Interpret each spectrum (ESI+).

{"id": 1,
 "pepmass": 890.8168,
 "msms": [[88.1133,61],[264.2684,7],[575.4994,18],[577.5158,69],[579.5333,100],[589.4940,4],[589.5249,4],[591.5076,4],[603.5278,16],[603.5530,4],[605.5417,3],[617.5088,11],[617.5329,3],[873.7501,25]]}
Ion C56H108NO6+, likely [M+NH4]+ of C56H104O6; structure open. Class: Glycerolipids. A better scan would help confirm this. Confidence 0.90. RT = 10.2 min.
Fragment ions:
- m/z 579.5333 C37H71O4+
- m/z 577.5158 C37H69O4+
- m/z 264.2684 C18H34N+

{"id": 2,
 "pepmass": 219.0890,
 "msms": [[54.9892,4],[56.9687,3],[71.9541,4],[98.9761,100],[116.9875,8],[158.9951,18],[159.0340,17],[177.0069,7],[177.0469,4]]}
Likely metal adduct ion. Confidence 0.71. RT = 11.7 min

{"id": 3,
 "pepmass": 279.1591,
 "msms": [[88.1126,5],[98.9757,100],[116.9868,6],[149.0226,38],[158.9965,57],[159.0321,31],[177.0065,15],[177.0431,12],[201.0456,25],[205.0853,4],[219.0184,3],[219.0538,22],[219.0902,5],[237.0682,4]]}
Reads as calcium adduct ion (CaC10H27N2O4+). Confidence 0.73. RT = 11.5 min

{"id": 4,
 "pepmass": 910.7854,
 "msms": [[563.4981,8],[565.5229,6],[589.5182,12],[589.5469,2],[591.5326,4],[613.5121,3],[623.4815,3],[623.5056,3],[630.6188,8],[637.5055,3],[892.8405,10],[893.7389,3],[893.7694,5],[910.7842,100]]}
Best ion formula, uncertain: C58H104NO6+. A better scan would help confirm this. Confidence 0.74. RT = 10.4 min.
Fragment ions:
- m/z 910.7842 C58H104NO6+ precursor
- m/z 637.5055 C41H67NO4+•
- m/z 630.6188 C42H80NO2+
- m/z 623.5056 C41H67O4+
- m/z 591.5326 C38H71O4+
- m/z 589.5469 C38H71NO3+•
- m/z 589.5182 C38H69O4+

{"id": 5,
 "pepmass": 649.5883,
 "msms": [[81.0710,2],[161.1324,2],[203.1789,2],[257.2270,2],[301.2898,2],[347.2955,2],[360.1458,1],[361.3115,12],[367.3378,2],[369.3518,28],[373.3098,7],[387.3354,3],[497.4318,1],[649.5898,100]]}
Tentatively the lipid CE 18:2 (C45H76O2, [M+H]+). Confidence 0.54. RT = 10.8 min.
Fragment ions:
- m/z 649.5898 C45H77O2+ precursor
- m/z 373.3098 C25H41O2+
- m/z 369.3518 C27H45+
- m/z 367.3378 C27H43+
- m/z 361.3115 C24H41O2+
- m/z 347.2955 C23H39O2+
- m/z 301.2898 C22H37+
- m/z 257.2270 C19H29+
- m/z 203.1789 C15H23+
- m/z 161.1324 C12H17+
- m/z 81.0710 C6H9+

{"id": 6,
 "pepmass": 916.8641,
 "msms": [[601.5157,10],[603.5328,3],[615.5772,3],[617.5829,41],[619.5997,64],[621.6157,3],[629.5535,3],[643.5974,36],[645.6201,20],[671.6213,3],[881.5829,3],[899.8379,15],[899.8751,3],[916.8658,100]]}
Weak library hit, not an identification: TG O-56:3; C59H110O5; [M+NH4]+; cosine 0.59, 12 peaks. No formula scored well. Neutral losses: NH3 to 899.8379. RT = 11.3 min

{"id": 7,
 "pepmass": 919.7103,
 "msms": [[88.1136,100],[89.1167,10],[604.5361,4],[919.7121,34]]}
Best ion formula, uncertain: C57H100KO6+. Another ion of the same compound would help confirm this. RT = 10.4 min

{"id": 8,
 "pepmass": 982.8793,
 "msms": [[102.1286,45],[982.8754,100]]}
Best ion formula, uncertain: C63H116NO6+. A better scan would help confirm this. Confidence 0.75. RT = 10.4 min

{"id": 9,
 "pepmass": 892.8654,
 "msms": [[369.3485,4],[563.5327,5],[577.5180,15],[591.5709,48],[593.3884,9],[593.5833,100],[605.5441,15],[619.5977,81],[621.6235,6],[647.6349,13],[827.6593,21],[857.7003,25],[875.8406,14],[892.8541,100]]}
Best ion formula, uncertain: C57H114NO5+. RT = 11.5 min.
Fragment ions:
- m/z 875.8406 C57H111O5+
- m/z 647.6349 C43H83O3+
- m/z 593.5833 C39H77O3+
- m/z 591.5709 C39H75O3+

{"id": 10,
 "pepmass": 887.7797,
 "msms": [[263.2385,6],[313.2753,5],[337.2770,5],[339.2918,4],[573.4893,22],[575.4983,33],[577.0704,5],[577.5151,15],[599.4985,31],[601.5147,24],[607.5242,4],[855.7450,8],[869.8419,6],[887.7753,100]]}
Best ion formula, uncertain: C55H103N2O6+. Another ion of the same compound would help confirm this. Confidence 0.85. RT = 10.3 min.
Fragment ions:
- m/z 887.7753 C55H103N2O6+ precursor
- m/z 601.5147 C34H69N2O6+
- m/z 599.4985 C34H67N2O6+
- m/z 577.5151 C32H69N2O6+
- m/z 575.4983 C32H67N2O6+
- m/z 573.4893 C37H65O4+
- m/z 337.2770 C24H35N+•
- m/z 313.2753 C19H37O3+
- m/z 263.2385 C18H31O+

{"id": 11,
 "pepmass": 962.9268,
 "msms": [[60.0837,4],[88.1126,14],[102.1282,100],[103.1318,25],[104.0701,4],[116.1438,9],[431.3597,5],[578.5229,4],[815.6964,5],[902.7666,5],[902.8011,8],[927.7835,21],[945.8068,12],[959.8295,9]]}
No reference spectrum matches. No formula scored well. Low-mass fragments fit 116.1438 C7H18N+, 102.1282 C6H16N+, 88.1126 C5H14N+. RT = 10.7 min

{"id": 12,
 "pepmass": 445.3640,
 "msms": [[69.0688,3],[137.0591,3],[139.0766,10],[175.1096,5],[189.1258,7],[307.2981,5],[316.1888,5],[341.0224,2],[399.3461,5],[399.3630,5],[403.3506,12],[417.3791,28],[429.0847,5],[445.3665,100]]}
Best ion formula, uncertain: C29H49O3+. May be an in-source fragment. RT = 11.4 min

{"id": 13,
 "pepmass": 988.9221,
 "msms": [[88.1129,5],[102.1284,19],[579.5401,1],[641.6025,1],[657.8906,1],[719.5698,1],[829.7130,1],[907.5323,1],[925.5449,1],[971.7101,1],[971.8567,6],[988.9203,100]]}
Best ion formula, uncertain: C63H122NO6+. A better scan would help confirm this. Confidence 0.83. RT = 10.9 min

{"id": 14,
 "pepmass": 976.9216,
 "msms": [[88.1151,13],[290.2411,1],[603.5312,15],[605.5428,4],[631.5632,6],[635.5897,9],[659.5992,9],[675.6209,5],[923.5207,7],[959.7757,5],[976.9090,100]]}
Best ion formula, uncertain: C62H122NO6+. RT = 11.2 min

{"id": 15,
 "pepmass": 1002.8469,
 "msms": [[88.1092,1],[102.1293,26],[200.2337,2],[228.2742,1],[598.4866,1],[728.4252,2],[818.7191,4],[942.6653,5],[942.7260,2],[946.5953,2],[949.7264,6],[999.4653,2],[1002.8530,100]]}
Best ion formula, uncertain: C65H112NO6+. RT = 9.9 min

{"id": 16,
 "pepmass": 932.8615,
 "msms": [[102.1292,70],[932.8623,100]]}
The ion is C59H114NO6+. A better scan would help confirm this. RT = 10.4 min

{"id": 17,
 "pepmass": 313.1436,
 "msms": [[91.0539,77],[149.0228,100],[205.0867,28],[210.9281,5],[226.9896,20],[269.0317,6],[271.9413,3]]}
Likely Benzyl butyl phthalate, CCCCOC(=O)c1ccccc1C(=O)OCc1ccccc1 or a close isomer (C19H20O4, [M+H]+). Confidence 0.80. RT = 11.5 min.
Fragment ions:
- m/z 205.0867 C12H13O3+
- m/z 149.0228 C8H5O3+
- m/z 91.0539 C7H7+
Structure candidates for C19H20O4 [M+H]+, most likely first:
- Benzyl butyl phthalate, CCCCOC(=O)c1ccccc1C(=O)OCc1ccccc1 (44%)
- other (56%)

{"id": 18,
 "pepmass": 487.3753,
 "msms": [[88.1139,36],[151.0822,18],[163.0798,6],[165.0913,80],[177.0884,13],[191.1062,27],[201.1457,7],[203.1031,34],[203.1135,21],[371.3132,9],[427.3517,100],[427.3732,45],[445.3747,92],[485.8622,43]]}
The ion is C31H51O4+. A better scan would help confirm this. RT = 11.4 min

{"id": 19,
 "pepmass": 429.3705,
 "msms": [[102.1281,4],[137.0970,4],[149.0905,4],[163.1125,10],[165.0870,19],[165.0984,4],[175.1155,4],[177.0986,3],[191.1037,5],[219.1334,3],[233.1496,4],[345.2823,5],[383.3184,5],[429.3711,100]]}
Best ion formula, uncertain: C29H49O2+. A better scan would help confirm this. RT = 11.2 min

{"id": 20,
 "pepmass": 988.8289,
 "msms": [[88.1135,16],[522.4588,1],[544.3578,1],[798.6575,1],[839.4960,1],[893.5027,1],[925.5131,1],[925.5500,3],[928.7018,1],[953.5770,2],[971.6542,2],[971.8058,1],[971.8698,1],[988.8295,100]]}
Best ion formula, uncertain: C64H110NO6+. RT = 9.9 min

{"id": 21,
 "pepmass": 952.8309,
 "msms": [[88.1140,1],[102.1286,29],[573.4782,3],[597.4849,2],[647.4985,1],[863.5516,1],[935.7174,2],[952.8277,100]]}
Best ion formula, uncertain: C61H110NO6+. Class: Glycerolipids. A better scan would help confirm this. Confidence 0.88. RT = 9.9 min.
Fragment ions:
- m/z 952.8277 C61H110NO6+ precursor
- m/z 597.4849 C39H65O4+

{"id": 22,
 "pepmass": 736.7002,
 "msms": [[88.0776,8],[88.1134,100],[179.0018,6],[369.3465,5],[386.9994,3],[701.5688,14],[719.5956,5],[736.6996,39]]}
Best ion formula, uncertain: C50H90NO2+. A better scan would help confirm this. RT = 10.8 min

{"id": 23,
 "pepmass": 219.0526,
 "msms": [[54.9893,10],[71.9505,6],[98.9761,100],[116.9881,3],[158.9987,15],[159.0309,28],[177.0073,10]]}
Likely metal adduct ion. Confidence 0.60. RT = 11.3 min

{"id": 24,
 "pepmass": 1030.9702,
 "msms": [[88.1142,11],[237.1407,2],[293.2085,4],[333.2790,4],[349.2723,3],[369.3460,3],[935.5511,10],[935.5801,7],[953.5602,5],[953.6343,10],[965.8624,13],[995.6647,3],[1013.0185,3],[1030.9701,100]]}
Best ion formula, uncertain: C66H128NO6+. RT = 11.4 min

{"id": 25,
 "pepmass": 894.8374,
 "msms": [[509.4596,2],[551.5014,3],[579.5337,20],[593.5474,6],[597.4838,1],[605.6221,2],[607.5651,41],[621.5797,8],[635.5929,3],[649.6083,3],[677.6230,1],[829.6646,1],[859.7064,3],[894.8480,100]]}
Best ion formula, uncertain: C56H110NO6+. What was isolated is the M+2 isotope of that ion. Confidence 0.59. RT = 11.2 min

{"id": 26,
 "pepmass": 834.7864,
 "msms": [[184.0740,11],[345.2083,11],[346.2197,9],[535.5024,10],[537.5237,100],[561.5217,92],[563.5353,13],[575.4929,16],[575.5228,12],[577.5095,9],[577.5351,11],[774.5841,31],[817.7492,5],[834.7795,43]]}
Best ion formula, uncertain: C53H104NO5+. RT = 10.8 min.
Fragment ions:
- m/z 561.5217 C37H69O3+
- m/z 537.5237 C35H69O3+
- m/z 184.0740 C9H12O4+•

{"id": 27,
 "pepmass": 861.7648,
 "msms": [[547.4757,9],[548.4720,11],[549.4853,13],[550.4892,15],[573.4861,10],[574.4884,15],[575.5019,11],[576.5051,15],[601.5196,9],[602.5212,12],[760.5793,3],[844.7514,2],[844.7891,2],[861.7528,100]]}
Best ion formula, uncertain: C53H101N2O6+. Another ion of the same compound would help confirm this. Confidence 0.85. RT = 10.2 min.
Fragment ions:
- m/z 547.4757 C35H63O4+

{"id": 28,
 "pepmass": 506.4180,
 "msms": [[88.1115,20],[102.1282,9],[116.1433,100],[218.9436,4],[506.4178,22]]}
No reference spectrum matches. Formula candidates: C31H56NO4+ (score 0.73, explains 74%). If C31H56NO4+: fragment formulas: 116.1433 C7H18N+, 102.1282 C6H16N+, 88.1115 C5H14N+. RT = 11.2 min

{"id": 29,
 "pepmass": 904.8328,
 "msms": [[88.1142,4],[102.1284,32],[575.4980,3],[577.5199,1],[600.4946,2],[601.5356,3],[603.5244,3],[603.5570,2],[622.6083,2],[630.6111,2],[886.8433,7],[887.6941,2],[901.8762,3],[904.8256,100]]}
Best ion formula, uncertain: C57H110NO6+. A better scan would help confirm this. Confidence 0.79. RT = 10.2 min.
Fragment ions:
- m/z 904.8256 C57H110NO6+ precursor
- m/z 603.5570 C36H75O6+
- m/z 603.5244 C38H69NO4+•
- m/z 577.5199 C37H69O4+

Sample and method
Source: Homo sapiens
Time: visit 4
Material: plasma
Clinical group: metabolic syndrome
Study: Metabolomics Workbench ST000663 - GNPS - Metabolic Syndrome Plasma Lipidomics
